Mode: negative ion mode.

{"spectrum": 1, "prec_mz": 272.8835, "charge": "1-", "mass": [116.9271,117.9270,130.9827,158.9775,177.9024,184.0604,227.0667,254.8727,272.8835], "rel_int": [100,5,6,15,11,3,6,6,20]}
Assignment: Likely inorganic or metal-containing ion. It comes off at 3.4 min. Energy setting: 30.

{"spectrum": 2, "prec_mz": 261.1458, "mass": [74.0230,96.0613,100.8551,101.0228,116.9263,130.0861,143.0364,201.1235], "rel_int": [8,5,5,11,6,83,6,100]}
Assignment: Neutral losses: C2H4O2 to 201.1235. Low-mass fragments fit 74.0230 C2H4NO2-. Formula candidates: C11H21N2O5-, score 0.20. It comes off at 3.4 min. Energy setting: 30.

{"spectrum": 3, "prec_mz": 101.0229, "mass": [55.0173,57.0330,58.0043,58.0626,59.0123,71.0122,72.9916,73.0280,83.0123,101.0230], "rel_int": [3,100,3,1,37,32,3,50,2,82], "label": ["","C3H5O- (loss of CO2)","","","C2H3O2- (loss of C2H2O)","C3H3O2- (loss of CH2O)","","C3H5O2- (loss of CO)","","precursor"]}
Assignment: Composition C4H5O3-; not identified further. A better scan would help confirm this. It comes off at 3.4 min. Energy setting: 30.

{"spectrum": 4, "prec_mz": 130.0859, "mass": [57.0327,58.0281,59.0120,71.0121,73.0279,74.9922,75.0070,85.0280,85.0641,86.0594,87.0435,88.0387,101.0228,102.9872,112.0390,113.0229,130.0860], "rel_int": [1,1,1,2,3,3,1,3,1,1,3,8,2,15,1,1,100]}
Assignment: Likely formula C6H13NO2 ([M-H]-, ion C6H12NO2-). It comes off at 3.4 min. Energy setting: 30.

{"spectrum": 5, "prec_mz": 187.0967, "charge": "1-", "mass": [71.0358,74.0230,99.9244,125.0958,130.8895,143.1168,155.8051,169.0868,187.0963], "rel_int": [3,7,7,100,4,7,5,6,84], "label": ["","","","C8H13O- (loss of CH2O3)","","","","C9H13O3- (loss of H2O)","precursor"]}
Assignment: [M-H]- of C9H16O4; best candidate, uncertain: Azelaic acid, O=C(O)CCCCCCCC(=O)O. Class: Fatty Acyls. A better scan would help confirm this. It comes off at 3.4 min. Energy setting: 30.
Possible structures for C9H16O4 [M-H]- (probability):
Azelaic acid, O=C(O)CCCCCCCC(=O)O (51%)
3-ethylheptanedioic acid, CCC(CCCC(=O)O)CC(=O)O (6%)
3,4-dimethylheptanedioic acid, CC(CCC(=O)O)C(C)CC(=O)O (5%)
other (38%)

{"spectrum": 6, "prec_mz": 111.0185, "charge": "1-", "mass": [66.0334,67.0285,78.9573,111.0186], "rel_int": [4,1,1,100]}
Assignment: Likely formula C4H4N2O2 ([M-H]-, ion C4H3N2O2-). It comes off at 3.4 min. Energy setting: 30.

{"spectrum": 7, "prec_mz": 122.0233, "charge": "1-", "mass": [61.9867,66.0332,67.0286,94.0283,94.9787,95.0122,122.0234], "rel_int": [1,5,1,43,1,7,100], "label": ["","C4H4N- (loss of C2O2)","","C5H4NO- (loss of CO)","","C5H3O2- (loss of HCN)","precursor"]}
Assignment: Likely formula C6H5NO2 ([M-H]-, ion C6H4NO2-). It comes off at 3.4 min. Energy setting: 30.

{"spectrum": 8, "prec_mz": 112.9841, "mass": [57.0328,68.9941,69.0330,84.9888,85.0281,95.9508,112.9841], "rel_int": [2,100,7,1,7,1,7], "label": ["","CF3- (loss of CO2)","","","","","precursor"]}
Assignment: Likely Trifluoroacetic acid, O=C(O)C(F)(F)F (C2HF3O2, [M-H]-). Class: Carboxylic acids and derivatives. It comes off at 3.4 min. Energy setting: 30.
Possible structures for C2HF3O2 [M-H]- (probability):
Trifluoroacetic acid, O=C(O)C(F)(F)F (81%)
other (19%)

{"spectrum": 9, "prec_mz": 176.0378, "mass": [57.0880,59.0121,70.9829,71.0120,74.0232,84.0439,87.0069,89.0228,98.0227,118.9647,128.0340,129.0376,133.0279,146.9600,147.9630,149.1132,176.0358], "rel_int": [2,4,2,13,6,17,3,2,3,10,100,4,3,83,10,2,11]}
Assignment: Neutral losses: CH4S to 128.0340. Low-mass fragments fit 74.0232 C2H4NO2-, 71.0120 C3H3O2-. It comes off at 3.4 min. Energy setting: 30.

{"spectrum": 10, "prec_mz": 342.1196, "charge": "1-", "mass": [79.1050,101.0229,134.0457,163.0391,180.0658,181.0685,191.8784], "rel_int": [1,9,2,1,100,2,1], "label": ["","C4H5O3-","","","C9H10NO3-","",""]}
Assignment: Likely formula C15H21NO8 ([M-H]-, ion C15H20NO8-). It comes off at 3.4 min. Energy setting: 30.
Possible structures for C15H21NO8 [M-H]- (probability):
beta-Glucopyranosyl-O-tyrosine, NC(Cc1ccc(OC2OC(CO)C(O)C(O)C2O)cc1)C(=O)O (6%)
NC(Cc1ccc(O)cc1)C(=O)OCC1(O)OC(CO)C(O)C1O (5%)
other (89%)

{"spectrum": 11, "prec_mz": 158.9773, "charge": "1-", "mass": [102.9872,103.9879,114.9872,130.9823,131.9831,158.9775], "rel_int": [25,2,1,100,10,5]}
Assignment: Likely magnesium adduct ion: MgC3H3O6-. It comes off at 3.4 min. Energy setting: 30.

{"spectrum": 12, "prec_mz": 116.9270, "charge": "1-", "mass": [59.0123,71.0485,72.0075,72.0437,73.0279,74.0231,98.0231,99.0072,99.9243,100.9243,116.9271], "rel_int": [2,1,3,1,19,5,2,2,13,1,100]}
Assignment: Unknown. It comes off at 3.4 min. Energy setting: 30.

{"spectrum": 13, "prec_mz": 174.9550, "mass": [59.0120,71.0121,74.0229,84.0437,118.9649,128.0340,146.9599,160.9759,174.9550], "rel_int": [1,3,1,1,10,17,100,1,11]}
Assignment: Likely inorganic or metal-containing ion. It comes off at 3.4 min. Energy setting: 30.

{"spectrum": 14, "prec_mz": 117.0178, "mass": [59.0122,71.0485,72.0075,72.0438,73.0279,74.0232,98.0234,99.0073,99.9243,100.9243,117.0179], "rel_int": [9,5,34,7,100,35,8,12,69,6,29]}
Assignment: Neutral losses: CO2 to 73.0279. Low-mass fragments fit 73.0279 C3H5O2-, 72.0075 C2H2NO2-, 59.0122 C2H3O2-. The spectrum may be mixed. It comes off at 3.5 min. Energy setting: 30.

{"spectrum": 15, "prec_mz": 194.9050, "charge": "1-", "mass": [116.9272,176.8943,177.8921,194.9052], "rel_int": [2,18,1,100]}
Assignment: Likely inorganic or metal-containing ion. It comes off at 3.5 min. Energy setting: 30.

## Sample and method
Species: Mus musculus
Mass spectrometer: Thermo Q Exactive Orbitrap
Strain: C57BL/6
Material: kidney
Time: day 21 after surgery
Method: negative mode
Treatment: unilateral ischemia-reperfusion (UIR)
Run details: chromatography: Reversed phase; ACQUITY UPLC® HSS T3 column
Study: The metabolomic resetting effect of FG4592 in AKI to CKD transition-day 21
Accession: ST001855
